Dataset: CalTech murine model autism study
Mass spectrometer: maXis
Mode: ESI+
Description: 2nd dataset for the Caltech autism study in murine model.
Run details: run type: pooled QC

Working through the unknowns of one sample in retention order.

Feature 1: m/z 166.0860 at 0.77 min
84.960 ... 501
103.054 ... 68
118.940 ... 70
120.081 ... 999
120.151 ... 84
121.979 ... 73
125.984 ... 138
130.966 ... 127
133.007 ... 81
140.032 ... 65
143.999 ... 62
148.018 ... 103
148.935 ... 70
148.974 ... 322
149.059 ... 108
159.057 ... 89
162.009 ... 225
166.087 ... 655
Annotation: Ion C9H12NO2+, likely [M+H]+ of C9H11NO2; structure open.

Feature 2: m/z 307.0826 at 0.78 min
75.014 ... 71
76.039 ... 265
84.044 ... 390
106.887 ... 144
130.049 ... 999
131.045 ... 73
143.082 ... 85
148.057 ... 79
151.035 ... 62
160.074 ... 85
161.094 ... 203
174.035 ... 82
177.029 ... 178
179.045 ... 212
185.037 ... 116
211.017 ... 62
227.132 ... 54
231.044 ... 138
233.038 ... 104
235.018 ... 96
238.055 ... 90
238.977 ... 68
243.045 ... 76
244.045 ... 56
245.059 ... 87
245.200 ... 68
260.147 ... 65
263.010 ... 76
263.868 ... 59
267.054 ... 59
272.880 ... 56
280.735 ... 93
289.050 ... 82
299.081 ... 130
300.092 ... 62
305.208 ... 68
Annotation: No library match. No confident formula. Low-mass fragments fit 84.044 C4H6NO+, 76.039 C2H6NO2+. Possible markers: 84.044 (glutamate or glutamine fragment).

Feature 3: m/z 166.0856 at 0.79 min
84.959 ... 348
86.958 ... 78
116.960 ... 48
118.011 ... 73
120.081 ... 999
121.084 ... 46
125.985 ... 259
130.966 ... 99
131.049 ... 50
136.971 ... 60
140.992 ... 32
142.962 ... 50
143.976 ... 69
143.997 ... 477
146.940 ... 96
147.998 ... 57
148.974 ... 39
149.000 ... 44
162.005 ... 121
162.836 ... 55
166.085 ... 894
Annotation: Likely Phenylalanine, NC(Cc1ccccc1)C(=O)O (C9H11NO2, [M+H]+).

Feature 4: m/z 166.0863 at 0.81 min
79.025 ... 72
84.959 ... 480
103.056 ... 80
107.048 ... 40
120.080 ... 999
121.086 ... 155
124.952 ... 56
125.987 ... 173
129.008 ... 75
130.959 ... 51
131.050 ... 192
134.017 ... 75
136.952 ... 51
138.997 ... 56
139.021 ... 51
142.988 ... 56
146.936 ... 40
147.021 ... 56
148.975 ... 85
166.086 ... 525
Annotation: [M+H]+ of C9H11NO2; best candidate, uncertain: Phenylalanine, NC(Cc1ccccc1)C(=O)O. This scan alone may not settle the call. (p = 0.53).
Candidates for C9H11NO2 [M+H]+, with the chance of each: 0.53 Phenylalanine, NC(Cc1ccccc1)C(=O)O; 0.47 none of these
Annotated peaks: 107.048 C7H7O+ (loss of C2H5NO); 120.080 C8H10N+ (loss of CH2O2); 131.050 C9H7O+ (loss of H2O + NH3); 166.086 C9H12NO2+ precursor

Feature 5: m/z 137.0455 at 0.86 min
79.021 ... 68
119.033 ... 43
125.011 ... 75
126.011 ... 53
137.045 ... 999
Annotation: Best ion formula, uncertain: C5H5N4O+.

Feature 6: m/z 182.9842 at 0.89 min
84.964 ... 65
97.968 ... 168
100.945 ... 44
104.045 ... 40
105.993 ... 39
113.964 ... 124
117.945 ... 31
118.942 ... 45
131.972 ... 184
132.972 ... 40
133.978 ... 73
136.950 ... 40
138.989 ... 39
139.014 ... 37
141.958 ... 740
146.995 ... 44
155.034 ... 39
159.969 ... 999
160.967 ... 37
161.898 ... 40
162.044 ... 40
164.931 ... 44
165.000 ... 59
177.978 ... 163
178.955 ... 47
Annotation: Reads as inorganic or metal-containing ion. (p = 0.80)

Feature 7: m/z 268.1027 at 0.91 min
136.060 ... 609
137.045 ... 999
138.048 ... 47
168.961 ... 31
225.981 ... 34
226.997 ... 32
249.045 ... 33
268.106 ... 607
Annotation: [M+H]+ of C10H13N5O4; best candidate, uncertain: Adenosine, Nc1ncnc2c1ncn2C1OC(CO)C(O)C1O. (p = 0.58).
Candidates for C10H13N5O4 [M+H]+, with the chance of each: 0.58 Adenosine, Nc1ncnc2c1ncn2C1OC(CO)C(O)C1O; 0.03 NC1(n2cnc3c(=O)[nH]cnc32)OC(CO)CC1O; 0.03 Nc1nncc2c1ncn2C1OC(CO)C(O)C1O; 0.03 2-(6-aminopurin-9-yl)-5-methoxyoxolane-3,4-diol, COC1OC(n2cnc3c(N)ncnc32)C(O)C1O; 0.33 none of these
Annotated peaks: 137.045 C5H5N4O+; 268.106 C10H14N5O4+ precursor

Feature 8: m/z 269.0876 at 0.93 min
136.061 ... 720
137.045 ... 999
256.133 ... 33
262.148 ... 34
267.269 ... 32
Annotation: Likely Inosine, O=c1nc[nH]c2c1ncn2C1OC(CO)C(O)C1O (C10H12N4O5, [M+H]+). (p = 0.89).
Candidates for C10H12N4O5 [M+H]+, with the chance of each: 0.89 Inosine, O=c1nc[nH]c2c1ncn2C1OC(CO)C(O)C1O; 0.11 none of these
Annotated peaks: 136.061 C4H10NO4+; 137.045 C5H5N4O+ (piece *n1cnc2c(=O)nc[nH]c21)

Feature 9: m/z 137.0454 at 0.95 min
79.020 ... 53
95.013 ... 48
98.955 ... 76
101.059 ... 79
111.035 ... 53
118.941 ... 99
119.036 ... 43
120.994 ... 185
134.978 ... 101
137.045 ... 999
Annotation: Best ion formula, uncertain: C5H5N4O+.

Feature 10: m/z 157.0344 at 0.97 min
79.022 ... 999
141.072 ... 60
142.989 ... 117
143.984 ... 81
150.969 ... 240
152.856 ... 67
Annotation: Composition C4H13O2S2+; not identified further. This scan alone may not settle the call. (p = 0.92).
Annotated peaks: 79.022 C2H7OS+ (loss of C2H6OS)

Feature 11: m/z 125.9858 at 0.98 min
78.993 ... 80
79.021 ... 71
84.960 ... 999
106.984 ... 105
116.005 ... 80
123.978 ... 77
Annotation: Probably not a sample metabolite as such: calcium adduct ion, CaC3H4NO2+. This scan alone may not settle the call. (p = 0.70)

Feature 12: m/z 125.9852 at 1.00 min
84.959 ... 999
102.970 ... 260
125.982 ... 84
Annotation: Probably not a sample metabolite as such: calcium adduct ion, CaC3H4NO2+. This scan alone may not settle the call. (p = 0.70)

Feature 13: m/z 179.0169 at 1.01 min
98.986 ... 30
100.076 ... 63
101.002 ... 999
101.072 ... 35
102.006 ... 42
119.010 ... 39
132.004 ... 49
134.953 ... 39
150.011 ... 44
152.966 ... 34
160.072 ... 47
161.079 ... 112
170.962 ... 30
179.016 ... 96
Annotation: Best ion formula, uncertain: C4H12NaO2S2+. This scan alone may not settle the call. (p = 0.83).
Annotated peaks: 101.002 C2H6NaOS+ (loss of C2H6OS); 179.016 C4H12NaO2S2+ precursor

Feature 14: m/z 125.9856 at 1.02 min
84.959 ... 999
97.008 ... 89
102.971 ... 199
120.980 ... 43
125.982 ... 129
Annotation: Probably not a sample metabolite as such: calcium adduct ion, CaC3H4NO2+. This scan alone may not settle the call. (p = 0.80)

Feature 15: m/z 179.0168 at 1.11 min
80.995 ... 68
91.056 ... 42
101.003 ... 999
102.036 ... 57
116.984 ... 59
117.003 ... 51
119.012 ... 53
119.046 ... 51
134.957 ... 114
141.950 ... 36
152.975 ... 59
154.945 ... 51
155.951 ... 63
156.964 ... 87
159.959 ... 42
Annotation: Best ion formula, uncertain: C4H12NaO2S2+. This scan alone may not settle the call. (p = 0.81).
Annotated peaks: 101.003 C2H6NaOS+ (loss of C2H6OS)
